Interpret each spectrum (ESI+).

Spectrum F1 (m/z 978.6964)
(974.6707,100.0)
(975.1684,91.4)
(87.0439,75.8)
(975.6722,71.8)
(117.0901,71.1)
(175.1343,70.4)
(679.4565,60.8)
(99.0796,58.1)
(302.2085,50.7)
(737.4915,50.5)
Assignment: Fragments with one fitting formula: 87.0439 C4H7O2+. RT = 10.1 min

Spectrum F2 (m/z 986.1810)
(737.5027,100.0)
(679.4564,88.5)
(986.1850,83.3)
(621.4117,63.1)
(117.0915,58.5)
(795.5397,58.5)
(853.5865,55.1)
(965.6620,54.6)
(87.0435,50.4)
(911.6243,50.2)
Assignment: Fragments with one fitting formula: 117.0915 C6H13O2+, 87.0435 C4H7O2+. RT = 10.1 min

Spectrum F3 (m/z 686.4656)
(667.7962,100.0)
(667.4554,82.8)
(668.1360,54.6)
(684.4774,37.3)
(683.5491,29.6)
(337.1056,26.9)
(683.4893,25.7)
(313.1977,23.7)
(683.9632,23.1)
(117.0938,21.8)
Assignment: Best ion formula, uncertain: C34H64N5O9+. A better scan would help confirm this. RT = 10.1 min

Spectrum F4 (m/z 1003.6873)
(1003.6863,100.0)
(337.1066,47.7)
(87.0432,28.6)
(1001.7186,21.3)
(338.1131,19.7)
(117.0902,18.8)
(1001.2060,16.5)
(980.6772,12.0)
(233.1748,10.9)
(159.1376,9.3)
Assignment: Fragments with one fitting formula: 87.0432 C4H7O2+. RT = 10.2 min

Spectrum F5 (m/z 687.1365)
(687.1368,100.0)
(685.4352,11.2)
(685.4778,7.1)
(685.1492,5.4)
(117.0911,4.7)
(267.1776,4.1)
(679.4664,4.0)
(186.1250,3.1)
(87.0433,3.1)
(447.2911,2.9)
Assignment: Fragments with one fitting formula: 117.0911 C6H13O2+, 87.0433 C4H7O2+. RT = 10.2 min

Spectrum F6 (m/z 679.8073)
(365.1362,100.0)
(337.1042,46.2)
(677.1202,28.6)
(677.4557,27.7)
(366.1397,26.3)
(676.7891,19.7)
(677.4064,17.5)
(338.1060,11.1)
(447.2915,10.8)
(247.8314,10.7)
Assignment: Unknown. RT = 10.2 min

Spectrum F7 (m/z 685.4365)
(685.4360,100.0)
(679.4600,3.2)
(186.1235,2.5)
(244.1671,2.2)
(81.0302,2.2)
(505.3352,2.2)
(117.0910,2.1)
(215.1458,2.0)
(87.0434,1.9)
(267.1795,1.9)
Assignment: Best ion formula, uncertain: C42H63NaO4P+. This ion alone may not settle the call. RT = 10.3 min

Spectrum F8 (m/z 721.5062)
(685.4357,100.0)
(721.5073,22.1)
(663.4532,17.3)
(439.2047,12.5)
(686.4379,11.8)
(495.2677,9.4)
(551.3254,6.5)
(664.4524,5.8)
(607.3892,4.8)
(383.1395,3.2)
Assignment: Best ion formula, uncertain: C44H70N2O4P+. This ion alone may not settle the call. Some main peaks are unassigned, so the spectrum may be mixed. RT = 10.3 min

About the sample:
Species: Homo sapiens
Mass spectrometer: maXis
Sample: material: feces
Title: Danone fermentation study
Keywords: fecal, fermentation, fermented foods
